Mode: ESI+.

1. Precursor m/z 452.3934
435.368   1000 "C24H51O6+ (NH3 lost)"
239.149   259 "C10H23O6+"
436.371   243
452.393   222 "C24H54NO6+ (precursor)"
133.084   213
89.059   128
177.111   120
197.226   71 "C14H29+"
240.155   57
241.252   53 "C16H33O+"
134.086   49
411.219   48
355.197   46
437.381   45
127.146   41
97.100   38
356.193   32
202.035   30
ID: [M+NH4]+ of C24H50O6; a weak lead is CCCCCCCCCCCCCCOCCOCCOCCOCCOCCO or something close to it. Likely class: Organooxygen compounds. Retention 7.4 min.
Ranked candidates for C24H50O6 [M+NH4]+: CCCCCCCCCCCCCCOCCOCCOCCOCCOCCO: 62%; not listed: 38%

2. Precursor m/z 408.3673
391.341   1000 "C22H47O5+ (NH3 lost)"
195.123   291 "C8H19O5+"
392.342   210
347.311   108
133.084   104
177.112   90
151.093   75
285.277   64
257.053   47
89.059   42
393.340   41
185.133   40
207.032   38
90.063   38
184.074   37
95.083   36
201.070   34
348.317   34
217.037   32
171.146   31
349.270   31
249.028   31
271.067   31
341.176   30
ID: [M+NH4]+ of C22H46O5; a weak lead is 2-[2-[2-(2-tetradecoxyethoxy)ethoxy]ethoxy]ethanol, CCCCCCCCCCCCCCOCCOCCOCCOCCO or something close to it. Retention 7.4 min.
Ranked candidates for C22H46O5 [M+NH4]+: 2-[2-[2-(2-tetradecoxyethoxy)ethoxy]ethoxy]ethanol, CCCCCCCCCCCCCCOCCOCCOCCOCCO: 59%; not listed: 41%

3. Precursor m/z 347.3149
151.095   1000 "C6H15O4+"
347.317   382 "C20H43O4+ (precursor)"
133.086   232
327.283   128
253.257   124
152.102   121
307.253   121
89.056   119
328.292   101
99.113   90
81.070   82 "C6H9+"
107.070   75 "C4H11O3+"
244.092   66
109.102   64 "C8H13+"
285.275   60
134.094   57
189.121   53
153.165   52
258.044   52
123.118   51
313.252   50
97.102   49 "C7H13+"
203.171   47
205.035   47
287.235   47
281.904   46
345.285   46
198.030   44
ID: Likely formula C20H42O4 ([M+H]+, ion C20H43O4+). This scan alone may not settle the call. Retention 7.4 min.
Ranked candidates for C20H42O4 [M+H]+: 2-[2-(2-tetradecoxyethoxy)ethoxy]ethanol, CCCCCCCCCCCCCCOCCOCCOCCO: 35%; 1-[2-[2-(2-hexoxyethoxy)ethoxy]ethoxy]octane, CCCCCCCCOCCOCCOCCOCCCCCC: 4%; 2-[2-(2-tetradecan-7-yloxyethoxy)ethoxy]ethanol, CCCCCCCC(CCCCCC)OCCOCCOCCO: 3%; not listed: 58%

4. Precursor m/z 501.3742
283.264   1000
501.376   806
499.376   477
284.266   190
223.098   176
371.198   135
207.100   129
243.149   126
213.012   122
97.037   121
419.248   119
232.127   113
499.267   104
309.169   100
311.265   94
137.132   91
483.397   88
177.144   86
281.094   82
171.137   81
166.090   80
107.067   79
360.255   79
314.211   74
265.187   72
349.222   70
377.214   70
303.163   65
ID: Best ion formula, uncertain: C26H54NaO7+. This ion alone may not settle the call. Retention 7.4 min.

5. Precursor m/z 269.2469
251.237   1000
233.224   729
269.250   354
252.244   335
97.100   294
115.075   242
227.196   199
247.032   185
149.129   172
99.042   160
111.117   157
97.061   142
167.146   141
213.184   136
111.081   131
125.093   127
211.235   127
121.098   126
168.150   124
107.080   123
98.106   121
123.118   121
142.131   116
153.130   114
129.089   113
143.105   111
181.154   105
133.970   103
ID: Ion formula C17H33O2+; adduct and structure open. Retention 7.5 min.

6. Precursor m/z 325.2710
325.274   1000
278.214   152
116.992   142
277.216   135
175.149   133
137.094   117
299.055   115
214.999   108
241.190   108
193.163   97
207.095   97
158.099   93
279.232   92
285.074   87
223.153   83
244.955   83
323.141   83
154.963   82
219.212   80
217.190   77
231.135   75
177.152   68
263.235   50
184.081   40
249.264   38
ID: Best ion formula, uncertain: C20H37O3+. This scan alone may not settle the call. Retention 7.5 min.

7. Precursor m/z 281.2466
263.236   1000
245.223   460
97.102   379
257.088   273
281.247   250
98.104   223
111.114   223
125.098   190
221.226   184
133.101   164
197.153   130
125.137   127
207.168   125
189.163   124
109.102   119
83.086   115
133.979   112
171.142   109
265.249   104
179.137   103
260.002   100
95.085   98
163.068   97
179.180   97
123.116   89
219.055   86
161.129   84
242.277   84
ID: Tentatively the lipid FA 18:2 (C18H32O2, [M+H]+). Retention 7.5 min.

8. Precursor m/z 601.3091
601.312   1000 "C28H51NaO10P+ (precursor)"
315.098   174
599.450   84
545.249   84 "C24H43NaO10P+ (C4H8 lost)"
527.237   57 "C24H41NaO9P+ (C4H10O lost)"
471.173   49 "C20H33NaO9P+"
259.034   46
599.397   44
353.174   41 "C15H30O7P+"
499.243   40
179.065   30
546.255   29
443.176   23
316.098   22
260.037   19
501.259   18
500.248   17
502.256   16
371.125   16 "C15H25NaO7P+"
287.100   15
133.088   13
277.050   13
341.039   12
328.177   11
347.256   11
367.317   11
581.358   11
375.191   10
ID: Likely formula C28H51O10P ([M+Na]+, ion C28H51NaO10P+). This scan alone may not settle the call. Retention 7.5 min.

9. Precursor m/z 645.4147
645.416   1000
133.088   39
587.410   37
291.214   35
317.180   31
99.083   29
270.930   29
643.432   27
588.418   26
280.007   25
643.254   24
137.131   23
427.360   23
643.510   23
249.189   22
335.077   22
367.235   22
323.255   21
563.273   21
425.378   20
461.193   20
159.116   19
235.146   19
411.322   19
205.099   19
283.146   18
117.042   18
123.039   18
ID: Ion formula C32H62NaO11+; adduct and structure open. This scan alone may not settle the call. Retention 7.6 min.

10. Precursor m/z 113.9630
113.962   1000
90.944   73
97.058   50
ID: Reads as inorganic or metal-containing ion. This scan alone may not settle the call. Retention 7.6 min.

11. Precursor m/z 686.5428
686.543   1000 "C35H76NO11+ (precursor)"
133.086   282 "C6H13O3+"
177.115   141
669.517   124 "C35H73O11+ (NH3 lost)"
89.060   66 "C4H9O2+"
670.513   64 "C34H72NO11+ (CH4 lost)"
211.243   47 "C15H31+"
343.316   35
175.094   32
255.264   31
625.501   30
327.198   29
221.143   28
302.226   28
335.222   26 "C20H31O4+"
347.261   26
285.139   24
283.177   24
353.206   24
173.046   22
141.166   21
459.275   21
460.274   21 "C19H42NO11+"
125.090   21
173.137   21
299.300   21
529.348   20
178.116   20
ID: Best ion formula, uncertain: C35H76NO11+. Retention 7.6 min.

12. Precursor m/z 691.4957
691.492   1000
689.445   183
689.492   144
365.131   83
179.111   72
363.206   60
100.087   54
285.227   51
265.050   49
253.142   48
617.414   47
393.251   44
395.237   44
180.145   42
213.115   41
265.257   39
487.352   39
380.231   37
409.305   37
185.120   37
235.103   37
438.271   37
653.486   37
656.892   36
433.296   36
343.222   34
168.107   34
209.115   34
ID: Best ion formula, uncertain: C35H72NaO11+. This ion alone may not settle the call. Retention 7.6 min.

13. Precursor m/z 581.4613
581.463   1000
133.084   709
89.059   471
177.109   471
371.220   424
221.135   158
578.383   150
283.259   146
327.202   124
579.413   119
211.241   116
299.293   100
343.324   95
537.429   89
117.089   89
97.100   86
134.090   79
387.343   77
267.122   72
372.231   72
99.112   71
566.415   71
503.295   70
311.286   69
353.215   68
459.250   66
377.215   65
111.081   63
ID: Ion formula C31H65O9+; adduct and structure open. This scan alone may not settle the call. Retention 7.7 min.

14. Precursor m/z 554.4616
554.461   1000 "C29H64NO8+ (precursor)"
537.434   838 "C29H61O8+ (NH3 lost)"
538.437   276
133.086   166
327.201   163 "C14H31O8+"
177.112   95
552.325   72
551.322   71
299.293   62 "C19H39O2+"
343.320   52
89.060   46
539.436   44
283.172   43
300.296   37
117.090   27
255.267   26
ID: [M+NH4]+ of C29H60O8; a weak lead is CCCCCCCCCCCCCCCOCCOCCOCCOCCOCCOCCOCCO or something close to it. Retention 7.7 min.
Ranked candidates for C29H60O8 [M+NH4]+: CCCCCCCCCCCCCCCOCCOCCOCCOCCOCCOCCOCCO: 64%; not listed: 36%

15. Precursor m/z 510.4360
493.409   1000 "C27H57O7+ (NH3 lost)"
510.435   629 "C27H60NO7+ (precursor)"
494.410   222
283.174   117 "C12H27O7+"
177.115   115
495.409   83
299.294   82
133.085   71
111.117   57 "C8H15+"
195.118   45
113.131   37
243.036   34
297.269   34
452.371   34
113.057   31
ID: [M+NH4]+ of C27H56O7; a weak lead is CCCCCCCCCCCCCCCOCCOCCOCCOCCOCCOCCO or something close to it. Retention 7.7 min.
Ranked candidates for C27H56O7 [M+NH4]+: CCCCCCCCCCCCCCCOCCOCCOCCOCCOCCOCCO: 60%; not listed: 40%

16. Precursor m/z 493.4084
493.409   1000 "C27H57O7+ (precursor)"
283.173   803 "C12H27O7+"
177.111   682
133.085   386
239.150   168 "C10H23O6+"
113.135   112
491.344   93
449.379   74
301.309   72 "C19H41O2+"
134.088   66
178.111   66
260.173   66
151.093   65
211.237   64
90.061   63
97.098   61
180.138   60
261.046   56
299.297   55
204.131   54
290.294   54
285.183   51
344.330   51
123.103   50
283.257   50
215.128   48 "C11H19O4+"
221.157   48
191.175   47
ID: Likely formula C27H56O7 ([M+H]+, ion C27H57O7+). Retention 7.7 min.
Ranked candidates for C27H56O7 [M+H]+: CCCCCCCCCCCCCCCOCCOCCOCCOCCOCCOCCO: 15%; CC(C)CCCC(C)CCCC(C)CCOCCOCCOCCOCCOCCOCCO: 5%; not listed: 80%

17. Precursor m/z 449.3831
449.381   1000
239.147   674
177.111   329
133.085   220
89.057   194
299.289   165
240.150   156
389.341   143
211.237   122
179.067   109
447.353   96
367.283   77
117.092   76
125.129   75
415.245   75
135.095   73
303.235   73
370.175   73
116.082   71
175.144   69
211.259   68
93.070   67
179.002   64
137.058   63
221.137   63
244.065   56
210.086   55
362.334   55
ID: Best ion formula, uncertain: C25H53O6+. Retention 7.7 min.

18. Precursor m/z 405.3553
405.356   1000 "C23H49O5+ (precursor)"
195.121   478 "C8H19O5+"
133.086   196
177.113   89
160.995   62
134.089   59
211.246   56
81.071   54
255.266   51 "C17H35O+"
361.327   49
107.069   48 "C4H11O3+"
89.058   47
141.162   45
87.046   39
396.923   38
402.388   37
219.136   35
111.136   35
157.041   35
178.114   35
360.319   35
363.266   35
196.966   34
212.244   34
403.251   34
97.100   31 "C7H13+"
366.127   31
299.287   31
ID: Likely formula C23H48O5 ([M+H]+, ion C23H49O5+). Retention 7.8 min.
Ranked candidates for C23H48O5 [M+H]+: 2-[2-[2-(2-pentadecoxyethoxy)ethoxy]ethoxy]ethanol, CCCCCCCCCCCCCCCOCCOCCOCCOCCO: 30%; 1-[2-[2-[2-(2-pentoxyethoxy)ethoxy]ethoxy]ethoxy]decane, CCCCCCCCCCOCCOCCOCCOCCOCCCCC: 6%; 1-[2-[2-[2-(2-heptoxyethoxy)ethoxy]ethoxy]ethoxy]octane, CCCCCCCCOCCOCCOCCOCCOCCCCCCC: 6%; 2-[2-[2-(4-tridecoxybutoxy)ethoxy]ethoxy]ethanol, CCCCCCCCCCCCCOCCCCOCCOCCOCCO: 5%; 2-[2-[2-(2-pentadecan-8-yloxyethoxy)ethoxy]ethoxy]ethanol, CCCCCCCC(CCCCCCC)OCCOCCOCCOCCO: 5%; not listed: 48%

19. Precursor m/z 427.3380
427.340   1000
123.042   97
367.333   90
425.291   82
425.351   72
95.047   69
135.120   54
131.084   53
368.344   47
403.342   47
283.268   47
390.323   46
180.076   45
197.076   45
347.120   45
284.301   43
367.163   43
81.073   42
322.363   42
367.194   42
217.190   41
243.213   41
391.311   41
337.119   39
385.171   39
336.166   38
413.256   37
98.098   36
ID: Ion formula C23H48NaO5+; adduct and structure open. This ion alone may not settle the call. Retention 7.8 min.

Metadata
Organism: Homo sapiens
Acquired on: maXis
Preparation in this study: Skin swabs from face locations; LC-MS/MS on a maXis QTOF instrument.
Treatment: no cleanser (washout, water only)
Material: facial skin swab
Time: end of washout, week 4
Data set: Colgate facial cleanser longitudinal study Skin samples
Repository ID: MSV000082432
